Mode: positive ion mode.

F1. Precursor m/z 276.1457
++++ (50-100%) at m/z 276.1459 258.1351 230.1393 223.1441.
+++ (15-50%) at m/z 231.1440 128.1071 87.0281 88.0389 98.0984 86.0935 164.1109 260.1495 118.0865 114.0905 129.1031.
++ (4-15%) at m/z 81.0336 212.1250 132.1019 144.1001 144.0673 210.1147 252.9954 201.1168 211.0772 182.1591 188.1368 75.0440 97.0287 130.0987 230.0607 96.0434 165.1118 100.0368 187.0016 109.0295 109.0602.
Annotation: The ion is C12H22NO6+. A better scan would help confirm this. It comes off at 0.7 min.

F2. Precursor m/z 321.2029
++++ (50-100%) at m/z 237.1605 [C13H21N2O2+].
+++ (15-50%) at m/z 303.1913 [C14H27N2O5+] 84.0804 [C5H10N+] 321.2017 [precursor] 285.1823 [C14H25N2O4+] 267.1737 140.1082.
++ (4-15%) at m/z 98.0954 249.1589 [C14H21N2O2+] 238.1656 86.0950 304.1959 286.1855 86.0587 159.1502 [C8H19N2O+] 225.1620 176.1090 128.1052 81.0336 [C5H5O+] 124.0778 142.1230 [C8H16NO+] 149.0155 164.1049 201.1590 [C10H21N2O2+] 97.0305.
Annotation: C14H29N2O6+; most likely C14H28N2O6 as [M+H]+. No structure assigned. A better scan would help confirm this. It comes off at 0.7 min.
Structure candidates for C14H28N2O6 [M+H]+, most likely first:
0.18 CCC(=O)NCCCCCNCC(=O)C(O)C(O)C(O)CO (in silico)
0.82 something else

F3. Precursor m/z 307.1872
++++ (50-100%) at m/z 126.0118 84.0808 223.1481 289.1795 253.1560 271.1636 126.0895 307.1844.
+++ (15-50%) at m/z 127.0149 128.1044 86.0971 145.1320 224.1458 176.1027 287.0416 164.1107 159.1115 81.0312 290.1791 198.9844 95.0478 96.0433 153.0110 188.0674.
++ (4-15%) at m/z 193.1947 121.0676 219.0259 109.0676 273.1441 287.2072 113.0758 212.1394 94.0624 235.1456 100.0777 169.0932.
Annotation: Neutral losses: 3 H2O to 253.1560. Fragments with one fitting formula: 86.0971 C5H12N+, 84.0808 C5H10N+. Often a marker: 86.0971 (leucine or isoleucine immonium), 84.0808 (lysine or pipecolate immonium); isomers are possible. Formula: undetermined. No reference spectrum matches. It comes off at 0.7 min.

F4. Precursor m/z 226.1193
++++ (50-100%) at m/z 110.0712 [C5H8N3+] 156.0761 [C6H10N3O2+] 149.0590 [C9H9O2+] 105.0340 [C7H5O+].
+++ (15-50%) at m/z 226.1185 [precursor] 180.1173.
++ (4-15%) at m/z 157.0834 193.0652 104.0004 169.1280 99.0790 109.0807 157.1433 156.9471 93.0418 84.9604 208.1671 111.9842 210.1154 216.9905 209.1076 127.0365 85.0272 81.0705 [C6H9+] 84.0426 95.0597 [C5H7N2+] 111.0766 208.9757 99.9692 167.1076 181.0888 207.1345 121.0639 167.0810 [C8H11N2O2+].
Annotation: [M+H]+ of C10H15N3O3; best candidate, uncertain: His-C4:0, CCCC(=O)NC(Cc1ncc[nH]1)C(=O)O. Class: Carboxylic acids and derivatives. It comes off at 0.7 min.
Structure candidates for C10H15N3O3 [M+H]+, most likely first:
0.51 His-C4:0, CCCC(=O)NC(Cc1ncc[nH]1)C(=O)O
0.49 something else

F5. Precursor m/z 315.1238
++++ (50-100%) at m/z 149.0605 [C9H9O2+ from *CCOC(=O)c1ccccc1].
+++ (15-50%) at m/z 105.0333 [C7H5O+ benzoyl].
++ (4-15%) at m/z 150.0618 159.1495.
Annotation: [M+H]+ of C18H18O5, probably Diethylene glycol dibenzoate, O=C(OCCOCCOC(=O)c1ccccc1)c1ccccc1. A better scan would help confirm this. It comes off at 0.7 min.
Structure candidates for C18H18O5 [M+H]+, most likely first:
0.87 Diethylene glycol dibenzoate, O=C(OCCOCCOC(=O)c1ccccc1)c1ccccc1
0.13 something else

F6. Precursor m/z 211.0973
++++ (50-100%) at m/z 149.0608 [C9H9O2+ from *CCOC(=O)c1ccccc1] 105.0312.
+++ (15-50%) at m/z 106.0370.
++ (4-15%) at m/z 112.0278 99.0819 193.1250 151.0886 149.0374 86.0593 140.0025 109.0622 175.0582 201.0192 121.0635 168.9826 100.9947 124.0425 125.0679 133.0498 [C5H9O4+ from *C(=O)OCCOCCO] 138.1236 188.0025 99.0442 [C5H7O2+] 85.0653 [C5H9O+] 150.0682 162.0125 129.0355.
Annotation: [M+H]+ of C11H14O4, probably 2-(2-Hydroxyethoxy)ethyl benzoate, O=C(OCCOCCO)c1ccccc1. Class: Benzene and substituted derivatives. A better scan would help confirm this. It comes off at 0.7 min.
Structure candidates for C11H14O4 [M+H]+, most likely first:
0.70 2-(2-Hydroxyethoxy)ethyl benzoate, O=C(OCCOCCO)c1ccccc1
0.30 something else

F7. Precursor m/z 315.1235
++++ (50-100%) at m/z 149.0602 [C9H9O2+].
+++ (15-50%) at m/z 105.0338 [C7H5O+].
++ (4-15%) at m/z 150.0637.
Annotation: [M+H]+ of C18H18O5; best candidate, uncertain: Diethylene glycol dibenzoate, O=C(OCCOCCOC(=O)c1ccccc1)c1ccccc1. A better scan would help confirm this. It comes off at 0.7 min.
Structure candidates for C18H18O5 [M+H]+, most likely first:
0.56 Diethylene glycol dibenzoate, O=C(OCCOCCOC(=O)c1ccccc1)c1ccccc1
0.06 2,2'-[Oxybis(2,1-ethanediyloxy)]dibenzaldehyde, O=Cc1ccccc1OCCOCCOc1ccccc1C=O
0.38 something else

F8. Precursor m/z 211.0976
++++ (50-100%) at m/z 105.0336 [C7H5O+ benzoyl] 149.0605 [C9H9O2+ from *CCOC(=O)c1ccccc1].
+++ (15-50%) at m/z 150.0632.
++ (4-15%) at m/z 121.0684 127.0486 89.0634 177.1085 120.9778 172.1058 135.1181 136.9982 149.0213 183.0135.
Annotation: [M+H]+ of C11H14O4, probably 2-(2-Hydroxyethoxy)ethyl benzoate, O=C(OCCOCCO)c1ccccc1. Class: Benzene and substituted derivatives. A better scan would help confirm this. It comes off at 0.7 min.
Structure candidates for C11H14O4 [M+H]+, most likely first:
0.77 2-(2-Hydroxyethoxy)ethyl benzoate, O=C(OCCOCCO)c1ccccc1
0.23 something else

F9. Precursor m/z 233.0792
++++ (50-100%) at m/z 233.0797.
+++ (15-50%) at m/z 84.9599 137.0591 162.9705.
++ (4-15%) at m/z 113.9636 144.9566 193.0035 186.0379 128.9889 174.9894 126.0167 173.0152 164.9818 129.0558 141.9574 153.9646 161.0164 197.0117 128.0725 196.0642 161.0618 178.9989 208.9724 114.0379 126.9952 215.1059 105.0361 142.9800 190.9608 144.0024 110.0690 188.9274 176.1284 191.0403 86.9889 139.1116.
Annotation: The ion is C11H14NaO4+. Another ion of the same compound would help confirm this. It comes off at 0.7 min.

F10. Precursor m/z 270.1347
++++ (50-100%) at m/z 121.0655 [C8H9O+] 252.1250.
+++ (15-50%) at m/z 270.1313 [precursor] 103.0540 [C8H7+].
++ (4-15%) at m/z 253.1263 211.0030 191.0233 132.0696 122.0687 247.0284 136.0611 [C4H10NO4+] 229.0482 149.0611 150.0622 91.0531 121.0418 153.0557 [C8H9O3+] 97.0273 195.0164 155.0855 [C12H11+] 125.0063 131.0879 237.1615.
Annotation: The ion is C13H20NO5+. A better scan would help confirm this. It comes off at 0.8 min.

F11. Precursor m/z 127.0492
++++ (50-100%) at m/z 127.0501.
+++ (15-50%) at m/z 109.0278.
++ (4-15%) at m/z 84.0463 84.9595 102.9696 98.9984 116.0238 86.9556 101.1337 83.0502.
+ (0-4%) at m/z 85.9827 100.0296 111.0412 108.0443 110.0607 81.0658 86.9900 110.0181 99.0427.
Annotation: Formula: undetermined. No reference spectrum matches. It comes off at 0.8 min.

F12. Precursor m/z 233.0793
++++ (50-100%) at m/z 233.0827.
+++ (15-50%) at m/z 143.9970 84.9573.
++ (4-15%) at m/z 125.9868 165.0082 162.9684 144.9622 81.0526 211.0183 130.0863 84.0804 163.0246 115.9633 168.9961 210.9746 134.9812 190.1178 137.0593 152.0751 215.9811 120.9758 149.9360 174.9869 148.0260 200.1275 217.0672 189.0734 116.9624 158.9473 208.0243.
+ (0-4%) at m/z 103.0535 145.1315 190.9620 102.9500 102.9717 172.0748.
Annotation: Fragments with one fitting formula: 130.0863 C6H12NO2+, 84.0804 C5H10N+. Often a marker: 84.0804 (lysine or pipecolate immonium); isomers are possible. Formula: undetermined. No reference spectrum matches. It comes off at 0.8 min.

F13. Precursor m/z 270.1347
++++ (50-100%) at m/z 121.0647 [C8H9O+] 252.1251.
+++ (15-50%) at m/z 122.0682.
++ (4-15%) at m/z 132.0658 [C5H10NO3+] 153.0409 253.1270 136.0594 93.0718 103.0533 123.0870 198.0177 135.0268 86.0950 150.0918 [C9H12NO+] 96.0468 170.0573 149.0620 236.0499 157.1346 95.0836 152.0413 219.0162 261.0709 95.0492 [C6H7O+] 137.0606 85.0851 93.0483 94.0375 235.1187.
Annotation: C13H20NO5+; most likely C13H19NO5 as [M+H]+. No structure assigned. A better scan would help confirm this. It comes off at 0.8 min.

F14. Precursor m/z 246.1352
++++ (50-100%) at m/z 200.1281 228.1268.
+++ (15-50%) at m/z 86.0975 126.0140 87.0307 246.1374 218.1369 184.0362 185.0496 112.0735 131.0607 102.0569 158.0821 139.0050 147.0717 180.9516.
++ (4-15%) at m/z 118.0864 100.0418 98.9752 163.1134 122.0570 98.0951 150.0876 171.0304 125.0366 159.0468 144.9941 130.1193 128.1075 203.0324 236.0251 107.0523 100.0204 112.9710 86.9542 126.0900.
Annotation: The ion is C11H20NO5+. A better scan would help confirm this. It comes off at 0.8 min.

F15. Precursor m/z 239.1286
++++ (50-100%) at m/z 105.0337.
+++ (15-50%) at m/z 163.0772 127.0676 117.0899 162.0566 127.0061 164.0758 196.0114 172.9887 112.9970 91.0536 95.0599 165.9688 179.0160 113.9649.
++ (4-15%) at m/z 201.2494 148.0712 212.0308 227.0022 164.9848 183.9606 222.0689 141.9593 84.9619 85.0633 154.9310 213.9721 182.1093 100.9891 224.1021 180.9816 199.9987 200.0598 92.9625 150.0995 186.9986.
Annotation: Best ion formula, uncertain: C13H19O4+. Much of the strong signal is not assigned to this ion. It comes off at 0.8 min.

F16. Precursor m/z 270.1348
++++ (50-100%) at m/z 252.1239 [C13H18NO4+] 121.0640 [C8H9O+].
+++ (15-50%) at m/z 253.1264 270.1339 [precursor] 136.0630.
++ (4-15%) at m/z 132.0659 [C5H10NO3+] 122.0693 137.0664 116.9690 173.0111 149.0619 126.0672 112.0169 197.0244 113.0377 [C9H5+] 241.9965.
Annotation: C13H20NO5+; most likely C13H19NO5 as [M+H]+. No structure assigned. A better scan would help confirm this. It comes off at 0.8 min.

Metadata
Organism or sample type: Homo sapiens
Acquired on: maXis
Preparation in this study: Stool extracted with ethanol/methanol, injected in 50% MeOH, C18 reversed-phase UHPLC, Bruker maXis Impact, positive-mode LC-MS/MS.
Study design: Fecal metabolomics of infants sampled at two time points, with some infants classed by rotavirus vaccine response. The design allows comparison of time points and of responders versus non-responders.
This injection: clinical group: rotavirus vaccine responder; extract: ethanol extraction; recent antibiotic use: <1 week; material: stool
Title: CMI - UVA Fecal Metabolomics 10.11.2018
Accession: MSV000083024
